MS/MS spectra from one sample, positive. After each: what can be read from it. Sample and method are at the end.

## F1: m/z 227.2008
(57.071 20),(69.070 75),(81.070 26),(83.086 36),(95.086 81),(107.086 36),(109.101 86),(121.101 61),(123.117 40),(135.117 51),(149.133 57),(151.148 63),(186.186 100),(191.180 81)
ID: C14H27O2+; most likely C14H26O2 as [M+H]+. No structure assigned. It comes off at 468 s.
Assigned peaks: 191.180 C14H23+ loss of 2 H2O; 151.148 C11H19+ loss of C3H8O2; 149.133 C11H17+ loss of C3H10O2; 123.117 C9H15+; 121.101 C9H13+; 109.101 C8H13+; 107.086 C8H11+; 95.086 C7H11+; 83.086 C6H11+; 81.070 C6H9+; 69.070 C5H9+; 57.071 C4H9+

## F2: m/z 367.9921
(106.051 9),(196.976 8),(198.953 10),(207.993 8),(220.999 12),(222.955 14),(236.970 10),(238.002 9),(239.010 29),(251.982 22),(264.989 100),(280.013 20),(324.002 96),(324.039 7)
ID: Probably not a sample metabolite as such: iron adduct ion, FeC9H14NO11+. It comes off at 109 s.

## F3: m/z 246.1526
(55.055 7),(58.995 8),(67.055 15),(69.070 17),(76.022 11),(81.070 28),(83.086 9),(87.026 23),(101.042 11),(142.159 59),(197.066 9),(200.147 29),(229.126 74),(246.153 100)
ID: Likely 2-octyl-1,3-thiazolidine-4-carboxylic acid, CCCCCCCCC1NC(C(=O)O)CS1 (C12H23NO2S, [M+H]+). Class: Carboxylic acids and derivatives. It comes off at 362 s.
Assigned peaks: 246.153 C12H24NO2S+ precursor; 229.126 C12H21O2S+ loss of NH3; 200.147 C11H22NS+ loss of CH2O2; 142.159 C9H20N+; 101.042 C5H9S+; 87.026 C4H7S+; 83.086 C6H11+; 81.070 C6H9+; 76.022 C2H6NS+; 69.070 C5H9+; 67.055 C5H7+; 58.995 C2H3S+; 55.055 C4H7+
Candidates for C12H23NO2S [M+H]+, with the chance of each: 2-octyl-1,3-thiazolidine-4-carboxylic acid, CCCCCCCCC1NC(C(=O)O)CS1 0.70; none of these 0.30

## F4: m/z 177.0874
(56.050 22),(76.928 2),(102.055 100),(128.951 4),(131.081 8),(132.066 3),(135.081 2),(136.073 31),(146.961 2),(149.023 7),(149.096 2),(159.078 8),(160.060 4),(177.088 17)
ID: Tentatively Ethylenediaminediacetic acid, O=C(O)CNCCNCC(=O)O (C6H12N2O4, [M+H]+). It comes off at 58 s.
Assigned peaks: 177.088 C6H13N2O4+ precursor; 131.081 C5H11N2O2+ loss of CH2O2; 102.055 C4H8NO2+ loss of C2H5NO2; 56.050 C3H6N+
Candidates for C6H12N2O4 [M+H]+, with the chance of each: Ethylenediaminediacetic acid, O=C(O)CNCCNCC(=O)O 0.70; 2-[2-aminoethyl(carboxymethyl)amino]acetic acid, NCCN(CC(=O)O)CC(=O)O 0.11; none of these 0.19

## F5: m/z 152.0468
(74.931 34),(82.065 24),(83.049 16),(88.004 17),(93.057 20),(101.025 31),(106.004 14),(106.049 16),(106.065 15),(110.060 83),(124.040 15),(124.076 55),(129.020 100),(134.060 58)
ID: Losses from the precursor: C2H6O to 106.004. Small ions: 124.040 C6H6NO2+, 83.049 C5H7O+. No confident formula. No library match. It comes off at 51 s.

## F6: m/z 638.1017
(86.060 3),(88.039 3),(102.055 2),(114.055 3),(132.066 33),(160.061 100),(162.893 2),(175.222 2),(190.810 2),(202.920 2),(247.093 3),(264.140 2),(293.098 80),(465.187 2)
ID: Small ions: 160.061 C6H10NO4+, 132.066 C5H10NO3+. No confident formula. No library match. It comes off at 46 s.

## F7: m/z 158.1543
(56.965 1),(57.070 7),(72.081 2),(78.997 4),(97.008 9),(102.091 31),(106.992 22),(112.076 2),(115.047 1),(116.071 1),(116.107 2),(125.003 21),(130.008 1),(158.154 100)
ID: C9H20NO+; most likely C9H19NO as [M+H]+. No structure assigned. It comes off at 334 s.

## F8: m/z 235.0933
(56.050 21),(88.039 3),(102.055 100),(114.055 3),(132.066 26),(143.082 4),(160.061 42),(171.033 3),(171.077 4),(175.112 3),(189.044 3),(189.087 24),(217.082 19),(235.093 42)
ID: Likely Ethylenediaminetriacetic acid, O=C(O)CNCCN(CC(=O)O)CC(=O)O (C8H14N2O6, [M+H]+). It comes off at 289 s.
Assigned peaks: 235.093 C8H15N2O6+ precursor; 217.082 C8H13N2O5+ loss of H2O; 189.087 C7H13N2O4+ loss of CH2O2; 160.061 C6H10NO4+ (piece *CCN(CC(=O)O)CC(=O)O); 132.066 C5H10NO3+; 102.055 C4H8NO2+ (piece *CCNCC(=O)O); 56.050 C3H6N+
Candidates for C8H14N2O6 [M+H]+, with the chance of each: Ethylenediaminetriacetic acid, O=C(O)CNCCN(CC(=O)O)CC(=O)O 0.71; none of these 0.29

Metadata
Organism or sample type: Mus musculus
Mass spectrometer: Q Exactive
Study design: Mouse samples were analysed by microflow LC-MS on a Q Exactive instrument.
Preparation in this study: Microflow LC on a Q Exactive.
Method: microflow LC, Q Exactive
Data set: 07192021 samples QE data
Accession: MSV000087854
